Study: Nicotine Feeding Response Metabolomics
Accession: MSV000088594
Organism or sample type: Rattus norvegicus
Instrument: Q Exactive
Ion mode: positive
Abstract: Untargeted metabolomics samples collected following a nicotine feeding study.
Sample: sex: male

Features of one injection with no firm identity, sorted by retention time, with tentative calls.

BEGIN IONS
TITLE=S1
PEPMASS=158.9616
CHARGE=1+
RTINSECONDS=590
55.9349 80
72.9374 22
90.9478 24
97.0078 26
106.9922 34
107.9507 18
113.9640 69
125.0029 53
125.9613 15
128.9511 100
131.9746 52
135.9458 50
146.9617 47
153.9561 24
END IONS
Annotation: Reads as inorganic or metal-containing ion. Confidence 0.80.

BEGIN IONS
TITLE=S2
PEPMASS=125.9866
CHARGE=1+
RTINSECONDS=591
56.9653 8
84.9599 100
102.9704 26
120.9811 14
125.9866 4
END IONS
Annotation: Reads as calcium adduct ion (CaC3H4NO2+). Confidence 0.65.

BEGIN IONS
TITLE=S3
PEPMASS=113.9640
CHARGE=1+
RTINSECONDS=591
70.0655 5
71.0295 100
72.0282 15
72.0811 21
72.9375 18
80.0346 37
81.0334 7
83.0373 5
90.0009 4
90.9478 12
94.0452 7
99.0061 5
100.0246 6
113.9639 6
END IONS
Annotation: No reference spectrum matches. Formula: undetermined.

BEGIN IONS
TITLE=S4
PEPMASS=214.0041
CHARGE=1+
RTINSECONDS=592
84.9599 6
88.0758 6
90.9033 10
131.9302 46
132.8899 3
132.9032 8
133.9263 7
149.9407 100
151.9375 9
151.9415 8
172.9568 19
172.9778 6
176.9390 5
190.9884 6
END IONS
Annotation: Reads as inorganic or metal-containing ion. Confidence 0.80.

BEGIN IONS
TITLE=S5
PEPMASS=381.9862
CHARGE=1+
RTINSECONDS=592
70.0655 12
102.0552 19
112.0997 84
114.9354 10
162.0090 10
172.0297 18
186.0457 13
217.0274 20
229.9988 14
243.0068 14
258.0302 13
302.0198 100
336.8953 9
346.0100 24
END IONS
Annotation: Reads as iron adduct ion (FeC13H12NO9+). Confidence 0.62.

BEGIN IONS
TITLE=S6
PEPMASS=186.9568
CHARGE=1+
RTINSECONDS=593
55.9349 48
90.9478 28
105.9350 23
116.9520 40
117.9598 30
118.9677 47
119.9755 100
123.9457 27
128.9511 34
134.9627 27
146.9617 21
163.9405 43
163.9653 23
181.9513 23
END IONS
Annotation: Reads as inorganic or metal-containing ion. Confidence 0.80.

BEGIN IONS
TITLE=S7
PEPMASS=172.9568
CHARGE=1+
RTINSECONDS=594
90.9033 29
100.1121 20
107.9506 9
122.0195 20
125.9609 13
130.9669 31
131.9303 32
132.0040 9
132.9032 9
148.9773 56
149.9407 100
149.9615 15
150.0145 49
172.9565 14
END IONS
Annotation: Reads as inorganic or metal-containing ion. Confidence 0.80.

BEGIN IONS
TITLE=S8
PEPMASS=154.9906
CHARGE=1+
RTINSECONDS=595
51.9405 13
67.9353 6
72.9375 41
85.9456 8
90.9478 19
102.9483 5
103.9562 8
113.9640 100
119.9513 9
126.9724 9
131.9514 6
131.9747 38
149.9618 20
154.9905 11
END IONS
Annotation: Reads as inorganic or metal-containing ion. Confidence 0.80.

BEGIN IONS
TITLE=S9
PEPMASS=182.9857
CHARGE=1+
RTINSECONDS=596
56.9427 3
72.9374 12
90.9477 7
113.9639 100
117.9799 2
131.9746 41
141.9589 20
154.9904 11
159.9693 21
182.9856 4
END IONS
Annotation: Reads as inorganic or metal-containing ion. Confidence 0.80.

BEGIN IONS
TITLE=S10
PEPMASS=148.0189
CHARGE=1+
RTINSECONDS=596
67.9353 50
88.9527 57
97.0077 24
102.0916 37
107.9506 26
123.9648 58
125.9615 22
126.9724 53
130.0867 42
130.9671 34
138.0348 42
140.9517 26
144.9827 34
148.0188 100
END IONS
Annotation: Reads as inorganic or metal-containing ion. Confidence 0.80.

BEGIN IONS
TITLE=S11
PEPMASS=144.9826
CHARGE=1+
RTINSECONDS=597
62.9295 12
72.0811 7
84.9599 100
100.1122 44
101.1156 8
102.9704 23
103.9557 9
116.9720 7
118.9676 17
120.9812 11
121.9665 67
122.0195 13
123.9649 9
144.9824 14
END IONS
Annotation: Reads as inorganic or metal-containing ion. Confidence 0.80.

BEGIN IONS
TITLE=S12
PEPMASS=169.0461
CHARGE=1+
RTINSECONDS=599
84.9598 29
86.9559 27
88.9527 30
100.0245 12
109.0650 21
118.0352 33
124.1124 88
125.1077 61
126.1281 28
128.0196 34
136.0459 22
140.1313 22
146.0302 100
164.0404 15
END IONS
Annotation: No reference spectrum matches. Formula: undetermined.

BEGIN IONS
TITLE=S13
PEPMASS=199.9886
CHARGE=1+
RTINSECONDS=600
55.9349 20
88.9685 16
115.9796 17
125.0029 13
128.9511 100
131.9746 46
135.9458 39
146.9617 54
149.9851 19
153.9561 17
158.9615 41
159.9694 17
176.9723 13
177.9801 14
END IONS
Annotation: Reads as inorganic or metal-containing ion. Confidence 0.80.

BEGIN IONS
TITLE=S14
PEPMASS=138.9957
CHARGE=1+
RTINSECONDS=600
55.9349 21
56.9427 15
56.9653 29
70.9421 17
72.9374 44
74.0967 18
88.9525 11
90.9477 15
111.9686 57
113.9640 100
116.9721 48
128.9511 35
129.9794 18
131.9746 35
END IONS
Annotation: Reads as inorganic or metal-containing ion. Confidence 0.80.

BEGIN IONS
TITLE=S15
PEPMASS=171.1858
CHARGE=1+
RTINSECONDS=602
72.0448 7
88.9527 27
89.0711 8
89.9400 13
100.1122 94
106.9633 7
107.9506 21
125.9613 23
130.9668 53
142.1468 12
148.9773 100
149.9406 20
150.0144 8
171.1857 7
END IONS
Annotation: Tentative composition C10H23N2+. Much of the strong signal is not assigned to this ion.

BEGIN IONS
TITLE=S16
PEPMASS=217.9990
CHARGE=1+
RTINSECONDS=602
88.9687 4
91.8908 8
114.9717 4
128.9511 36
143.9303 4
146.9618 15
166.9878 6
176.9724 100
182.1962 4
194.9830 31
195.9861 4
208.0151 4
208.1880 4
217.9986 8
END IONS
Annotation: Reads as inorganic or metal-containing ion. Confidence 0.80.

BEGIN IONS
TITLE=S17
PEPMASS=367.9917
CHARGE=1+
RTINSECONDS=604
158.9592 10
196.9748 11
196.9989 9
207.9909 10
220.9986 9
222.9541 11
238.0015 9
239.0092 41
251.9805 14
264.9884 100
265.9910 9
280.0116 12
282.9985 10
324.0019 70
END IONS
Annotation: Reads as metal adduct ion. Confidence 0.78.

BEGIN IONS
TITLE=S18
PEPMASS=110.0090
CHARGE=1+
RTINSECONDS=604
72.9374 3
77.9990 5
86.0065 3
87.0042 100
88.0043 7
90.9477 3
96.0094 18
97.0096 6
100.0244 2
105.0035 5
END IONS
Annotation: Reads as magnesium adduct ion (MgC3H4NO2+). Confidence 0.94.

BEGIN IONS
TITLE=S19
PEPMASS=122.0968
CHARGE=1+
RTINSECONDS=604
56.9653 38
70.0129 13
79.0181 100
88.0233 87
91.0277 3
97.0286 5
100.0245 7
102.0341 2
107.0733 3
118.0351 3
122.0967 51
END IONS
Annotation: Tentative composition C8H12N+. The call may need more than this one scan. Much of the strong signal is not assigned to this ion.

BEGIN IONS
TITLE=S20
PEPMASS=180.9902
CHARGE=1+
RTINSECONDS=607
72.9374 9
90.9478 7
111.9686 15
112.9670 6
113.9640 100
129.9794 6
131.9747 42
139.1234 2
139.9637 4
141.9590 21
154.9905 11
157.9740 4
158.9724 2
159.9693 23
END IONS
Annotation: Reads as inorganic or metal-containing ion. Confidence 0.80.

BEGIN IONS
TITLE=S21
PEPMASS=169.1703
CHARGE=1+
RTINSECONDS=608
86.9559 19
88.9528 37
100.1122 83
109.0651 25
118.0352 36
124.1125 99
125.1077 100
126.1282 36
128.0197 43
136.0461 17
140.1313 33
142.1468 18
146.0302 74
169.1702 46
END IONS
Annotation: Tentative composition C10H21N2+. The call may need more than this one scan. Confidence 0.81.
Annotated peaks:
169.1702 precursor
126.1282 C8H16N+ loss of C2H5N
125.1077 C7H13N2+ loss of C3H8
124.1125 C8H14N+ loss of C2H7N
100.1122 C6H14N+ loss of C4H7N

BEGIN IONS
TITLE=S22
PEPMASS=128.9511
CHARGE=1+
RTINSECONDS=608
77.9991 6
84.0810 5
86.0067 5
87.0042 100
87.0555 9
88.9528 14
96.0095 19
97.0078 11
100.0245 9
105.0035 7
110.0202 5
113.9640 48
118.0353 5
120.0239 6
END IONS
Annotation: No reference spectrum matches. Formula: undetermined.

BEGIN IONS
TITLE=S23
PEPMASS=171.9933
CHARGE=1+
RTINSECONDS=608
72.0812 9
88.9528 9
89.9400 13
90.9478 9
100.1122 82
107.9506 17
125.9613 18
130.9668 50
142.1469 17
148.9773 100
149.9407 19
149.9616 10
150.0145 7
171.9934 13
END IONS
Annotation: Reads as inorganic or metal-containing ion. Confidence 0.80.

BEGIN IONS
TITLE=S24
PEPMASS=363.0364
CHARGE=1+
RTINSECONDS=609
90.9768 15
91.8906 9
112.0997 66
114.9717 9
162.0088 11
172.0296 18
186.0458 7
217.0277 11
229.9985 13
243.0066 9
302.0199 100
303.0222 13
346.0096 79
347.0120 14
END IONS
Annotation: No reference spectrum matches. Candidate ion formulas, none certain: C10H17KN2O8P+, score 0.35. Mass differences fit NH3 to 346.0096.

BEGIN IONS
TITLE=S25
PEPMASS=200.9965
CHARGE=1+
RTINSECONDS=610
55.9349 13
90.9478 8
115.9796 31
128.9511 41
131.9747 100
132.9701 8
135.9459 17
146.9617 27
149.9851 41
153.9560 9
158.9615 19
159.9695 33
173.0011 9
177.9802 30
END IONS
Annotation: Reads as inorganic or metal-containing ion. Confidence 0.80.

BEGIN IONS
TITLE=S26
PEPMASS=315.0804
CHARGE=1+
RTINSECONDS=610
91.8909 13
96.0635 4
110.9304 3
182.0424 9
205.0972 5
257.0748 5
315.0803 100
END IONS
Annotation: Tentative composition C10H16N2NaO8+.

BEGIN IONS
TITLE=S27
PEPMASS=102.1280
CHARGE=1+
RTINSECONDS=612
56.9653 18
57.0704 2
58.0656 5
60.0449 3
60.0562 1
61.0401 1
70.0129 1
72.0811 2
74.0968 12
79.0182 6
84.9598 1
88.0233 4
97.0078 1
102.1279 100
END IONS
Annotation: Ion C6H16N+, likely [M+H]+ of C6H15N; structure open.

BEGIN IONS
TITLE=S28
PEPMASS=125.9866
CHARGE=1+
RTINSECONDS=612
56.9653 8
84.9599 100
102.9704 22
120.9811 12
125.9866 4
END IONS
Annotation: Reads as calcium adduct ion (CaC3H4NO2+). Confidence 0.65.

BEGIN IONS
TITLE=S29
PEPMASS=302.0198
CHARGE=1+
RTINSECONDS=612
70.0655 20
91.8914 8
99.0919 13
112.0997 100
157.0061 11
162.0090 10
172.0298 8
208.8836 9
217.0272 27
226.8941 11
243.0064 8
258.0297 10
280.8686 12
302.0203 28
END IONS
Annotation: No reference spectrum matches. Formula: undetermined. Mass differences fit CO2 to 258.0297. By mass alone: 99.0919 C5H11N2+, 70.0655 C4H8N+. Possible markers: 70.0655 (proline immonium).
